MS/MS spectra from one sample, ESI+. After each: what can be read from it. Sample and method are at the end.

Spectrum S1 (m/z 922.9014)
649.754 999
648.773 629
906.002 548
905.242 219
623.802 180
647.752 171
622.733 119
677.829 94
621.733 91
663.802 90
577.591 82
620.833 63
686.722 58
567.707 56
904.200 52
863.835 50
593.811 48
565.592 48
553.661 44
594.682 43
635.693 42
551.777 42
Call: Best ion formula, uncertain: C59H118NO5+. The selected precursor is its M+2 isotope peak. RT = 74.2 min

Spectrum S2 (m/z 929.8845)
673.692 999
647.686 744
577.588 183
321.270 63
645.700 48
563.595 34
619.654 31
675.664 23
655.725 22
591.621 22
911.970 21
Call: Best ion formula, uncertain: C61H117O5+. A better scan would help confirm this. RT = 74.2 min

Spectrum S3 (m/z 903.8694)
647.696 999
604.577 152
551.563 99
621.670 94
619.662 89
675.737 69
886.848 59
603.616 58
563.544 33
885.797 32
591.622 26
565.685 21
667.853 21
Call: Best ion formula, uncertain: C59H115O5+. A better scan would help confirm this. RT = 74.3 min

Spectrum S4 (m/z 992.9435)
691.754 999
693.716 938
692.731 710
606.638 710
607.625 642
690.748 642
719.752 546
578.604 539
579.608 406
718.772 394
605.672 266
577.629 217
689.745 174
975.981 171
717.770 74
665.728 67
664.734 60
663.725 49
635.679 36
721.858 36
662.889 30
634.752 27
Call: Best ion formula, uncertain: C63H124NO6+. The selected precursor is its M+2 isotope peak. RT = 74.4 min

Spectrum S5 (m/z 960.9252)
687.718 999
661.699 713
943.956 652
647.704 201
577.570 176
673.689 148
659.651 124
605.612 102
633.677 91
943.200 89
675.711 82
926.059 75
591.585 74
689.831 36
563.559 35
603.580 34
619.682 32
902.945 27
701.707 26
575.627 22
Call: Best ion formula, uncertain: C62H122NO5+. A better scan would help confirm this. RT = 74.4 min

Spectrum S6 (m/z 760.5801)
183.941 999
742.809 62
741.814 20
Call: Best ion formula, uncertain: C42H83NO8P+. A better scan would help confirm this. RT = 74.4 min

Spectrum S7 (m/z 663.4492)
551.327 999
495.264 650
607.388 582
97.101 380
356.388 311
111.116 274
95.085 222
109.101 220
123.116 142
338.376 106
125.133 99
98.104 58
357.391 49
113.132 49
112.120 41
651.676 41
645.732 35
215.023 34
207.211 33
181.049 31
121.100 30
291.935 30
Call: Tentatively Tris(2,4-di-tert-butylphenyl)phosphate, CC(C)(C)c1ccc(OP(=O)(Oc2ccc(C(C)(C)C)cc2C(C)(C)C)Oc2ccc(C(C)(C)C)cc2C(C)(C)C)c(C(C)(C)C)c1 (C42H63O4P, [M+H]+). (p = 0.62). RT = 74.5 min.
Peak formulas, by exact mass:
- 607.388 = C38H56O4P+ loss of C4H8
- 551.327 = C34H48O4P+
- 495.264 = C30H40O4P+
- 125.133 = C9H17+
- 123.116 = C9H15+
- 113.132 = C8H17+
- 111.116 = C8H15+
- 109.101 = C8H13+
- 97.101 = C7H13+
- 95.085 = C7H11+
Ranked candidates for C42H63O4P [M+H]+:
- 62% Tris(2,4-di-tert-butylphenyl)phosphate, CC(C)(C)c1ccc(OP(=O)(Oc2ccc(C(C)(C)C)cc2C(C)(C)C)Oc2ccc(C(C)(C)C)cc2C(C)(C)C)c(C(C)(C)C)c1
- 38% other

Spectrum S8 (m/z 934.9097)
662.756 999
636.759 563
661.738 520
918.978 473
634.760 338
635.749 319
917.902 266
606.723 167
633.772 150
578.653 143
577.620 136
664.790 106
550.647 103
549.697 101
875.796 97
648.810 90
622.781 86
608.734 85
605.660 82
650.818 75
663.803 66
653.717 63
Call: Best ion formula, uncertain: C60H120NO5+. A better scan would help confirm this. RT = 74.5 min

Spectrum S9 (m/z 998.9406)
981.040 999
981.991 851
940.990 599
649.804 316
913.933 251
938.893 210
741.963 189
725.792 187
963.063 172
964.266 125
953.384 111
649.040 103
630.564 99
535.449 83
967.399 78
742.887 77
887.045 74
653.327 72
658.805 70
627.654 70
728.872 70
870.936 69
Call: Best ion formula, uncertain: C65H124NO5+. A better scan would help confirm this. RT = 74.6 min

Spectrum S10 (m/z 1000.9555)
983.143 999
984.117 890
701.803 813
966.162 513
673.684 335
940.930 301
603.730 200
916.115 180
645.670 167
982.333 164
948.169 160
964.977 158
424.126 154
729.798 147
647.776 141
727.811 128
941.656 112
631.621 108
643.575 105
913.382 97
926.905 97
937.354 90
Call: Best ion formula, uncertain: C65H126NO5+. A better scan would help confirm this. RT = 74.7 min

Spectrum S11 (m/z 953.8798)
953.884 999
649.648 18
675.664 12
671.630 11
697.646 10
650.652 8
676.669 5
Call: Best ion formula, uncertain: C61H118NaO5+. (p = 0.50). RT = 74.8 min.
Peak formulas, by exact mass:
- 953.884 = precursor
- 697.646 = C45H86NaO3+
- 675.664 = C45H87O3+
- 649.648 = C43H85O3+

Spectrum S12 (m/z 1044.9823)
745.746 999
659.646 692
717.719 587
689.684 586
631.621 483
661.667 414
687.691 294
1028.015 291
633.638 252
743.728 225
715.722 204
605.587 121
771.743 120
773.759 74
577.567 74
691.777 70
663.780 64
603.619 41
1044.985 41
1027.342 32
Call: Best ion formula, uncertain: C67H130NO6+. A better scan would help confirm this. RT = 74.8 min

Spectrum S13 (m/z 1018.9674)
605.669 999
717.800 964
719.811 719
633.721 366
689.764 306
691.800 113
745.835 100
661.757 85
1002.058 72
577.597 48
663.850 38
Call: Best ion formula, uncertain: C65H128NO6+. A better scan would help confirm this. RT = 74.9 min

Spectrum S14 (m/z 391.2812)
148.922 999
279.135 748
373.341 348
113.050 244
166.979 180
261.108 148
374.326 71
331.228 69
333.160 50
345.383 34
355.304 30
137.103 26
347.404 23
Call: Best ion formula, uncertain: C24H39O4+. A better scan would help confirm this. Some main peaks are unassigned, so the spectrum may be mixed. RT = 75.0 min

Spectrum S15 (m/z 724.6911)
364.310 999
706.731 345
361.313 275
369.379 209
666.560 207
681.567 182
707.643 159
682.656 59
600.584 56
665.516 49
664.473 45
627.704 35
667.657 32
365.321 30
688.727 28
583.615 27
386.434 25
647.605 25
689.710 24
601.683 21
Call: Best ion formula, uncertain: C49H90NO2+. A better scan would help confirm this. RT = 75.1 min

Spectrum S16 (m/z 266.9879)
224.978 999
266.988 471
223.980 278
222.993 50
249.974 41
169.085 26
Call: Reads as inorganic or metal-containing ion. (p = 0.80). RT = 75.1 min

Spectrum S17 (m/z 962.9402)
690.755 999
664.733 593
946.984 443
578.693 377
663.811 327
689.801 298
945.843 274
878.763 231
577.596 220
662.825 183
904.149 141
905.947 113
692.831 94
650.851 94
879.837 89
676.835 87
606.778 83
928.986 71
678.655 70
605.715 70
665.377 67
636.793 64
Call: Best ion formula, uncertain: C62H124NO5+. A better scan would help confirm this. RT = 75.2 min

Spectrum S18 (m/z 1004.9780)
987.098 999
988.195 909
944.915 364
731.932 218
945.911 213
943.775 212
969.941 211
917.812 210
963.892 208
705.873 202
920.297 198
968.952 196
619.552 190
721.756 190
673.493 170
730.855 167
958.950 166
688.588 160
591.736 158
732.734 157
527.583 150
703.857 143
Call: Best ion formula, uncertain: C65H128NO5+. The selected precursor is its M+2 isotope peak. RT = 75.3 min

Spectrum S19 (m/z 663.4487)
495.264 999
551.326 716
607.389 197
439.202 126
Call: Tentatively Tris(2,4-di-tert-butylphenyl)phosphate, CC(C)(C)c1ccc(OP(=O)(Oc2ccc(C(C)(C)C)cc2C(C)(C)C)Oc2ccc(C(C)(C)C)cc2C(C)(C)C)c(C(C)(C)C)c1 (C42H63O4P, [M+H]+). (p = 0.54). RT = 75.5 min.
Peak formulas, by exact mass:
- 607.389 = C38H56O4P+ loss of C4H8
- 551.326 = C34H48O4P+
- 495.264 = C30H40O4P+
- 439.202 = C26H32O4P+
Ranked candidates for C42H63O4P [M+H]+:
- 54% Tris(2,4-di-tert-butylphenyl)phosphate, CC(C)(C)c1ccc(OP(=O)(Oc2ccc(C(C)(C)C)cc2C(C)(C)C)Oc2ccc(C(C)(C)C)cc2C(C)(C)C)c(C(C)(C)C)c1
- 4% tris(3,5-ditert-butylphenyl) phosphate, CC(C)(C)c1cc(OP(=O)(Oc2cc(C(C)(C)C)cc(C(C)(C)C)c2)Oc2cc(C(C)(C)C)cc(C(C)(C)C)c2)cc(C(C)(C)C)c1
- 42% other

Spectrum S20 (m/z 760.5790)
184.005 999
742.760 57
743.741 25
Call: Best ion formula, uncertain: C42H83NO8P+. A better scan would help confirm this. Some main peaks are unassigned, so the spectrum may be mixed. RT = 75.6 min

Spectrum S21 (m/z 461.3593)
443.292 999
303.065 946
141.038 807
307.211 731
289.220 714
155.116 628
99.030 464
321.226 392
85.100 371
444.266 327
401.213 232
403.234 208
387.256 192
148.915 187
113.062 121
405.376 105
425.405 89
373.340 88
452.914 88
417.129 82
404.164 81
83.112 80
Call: Best ion formula, uncertain: C29H49O4+. A better scan would help confirm this. Some main peaks are unassigned, so the spectrum may be mixed. RT = 75.6 min

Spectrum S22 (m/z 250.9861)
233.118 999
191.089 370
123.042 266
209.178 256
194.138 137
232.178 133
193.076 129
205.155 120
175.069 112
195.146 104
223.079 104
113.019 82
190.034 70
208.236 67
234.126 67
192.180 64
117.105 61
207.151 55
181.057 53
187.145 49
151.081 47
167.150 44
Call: Reads as inorganic or metal-containing ion. A better scan would help confirm this. (p = 0.78). RT = 75.7 min

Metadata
Organism: Homo sapiens
MS platform: LTQ Orbitrap Velos
Time: 0 hours
Treatment: MERS-CoV delta35 mutant infection
Material: Calu-3 2B4 cells
Method: lipidomics, positive mode
Study: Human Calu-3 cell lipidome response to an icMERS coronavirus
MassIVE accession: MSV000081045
